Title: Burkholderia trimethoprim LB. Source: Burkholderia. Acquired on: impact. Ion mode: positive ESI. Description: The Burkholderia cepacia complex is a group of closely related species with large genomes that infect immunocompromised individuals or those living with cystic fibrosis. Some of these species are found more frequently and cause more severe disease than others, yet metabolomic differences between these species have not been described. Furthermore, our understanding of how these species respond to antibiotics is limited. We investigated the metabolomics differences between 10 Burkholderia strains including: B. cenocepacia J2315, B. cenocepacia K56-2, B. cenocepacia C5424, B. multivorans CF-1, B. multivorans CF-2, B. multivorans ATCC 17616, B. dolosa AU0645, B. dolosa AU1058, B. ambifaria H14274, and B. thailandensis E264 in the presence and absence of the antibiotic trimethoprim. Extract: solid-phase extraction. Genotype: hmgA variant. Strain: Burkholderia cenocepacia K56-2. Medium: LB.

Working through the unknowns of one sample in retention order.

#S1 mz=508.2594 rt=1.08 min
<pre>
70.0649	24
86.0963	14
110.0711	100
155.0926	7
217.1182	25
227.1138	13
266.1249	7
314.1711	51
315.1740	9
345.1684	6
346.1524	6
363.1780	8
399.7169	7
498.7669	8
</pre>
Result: By mass alone: 155.0926 C6H11N4O+, 110.0711 C5H8N3+, 86.0963 C5H12N+, 70.0649 C4H8N+. Candidate ion formulas, none certain: C24H38N5O5S+, score 0.34. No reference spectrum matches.

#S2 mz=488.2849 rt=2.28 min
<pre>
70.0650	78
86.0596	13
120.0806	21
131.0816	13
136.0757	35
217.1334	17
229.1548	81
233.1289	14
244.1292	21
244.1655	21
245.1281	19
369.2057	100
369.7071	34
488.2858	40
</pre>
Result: By mass alone: 136.0757 C8H10NO+, 131.0816 C5H11N2O2+, 120.0806 C8H10N+, 86.0596 C4H8NO+, 70.0650 C4H8N+. Formula: undetermined. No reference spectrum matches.

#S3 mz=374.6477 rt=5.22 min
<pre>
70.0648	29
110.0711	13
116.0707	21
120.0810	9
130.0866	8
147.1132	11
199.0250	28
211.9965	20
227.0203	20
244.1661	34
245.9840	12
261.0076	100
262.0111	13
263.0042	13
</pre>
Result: By mass alone: 147.1132 C6H15N2O2+, 130.0866 C6H12NO2+, 120.0810 C8H10N+, 116.0707 C5H10NO2+, 110.0711 C5H8N3+, 70.0648 C4H8N+. Formula: undetermined. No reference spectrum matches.
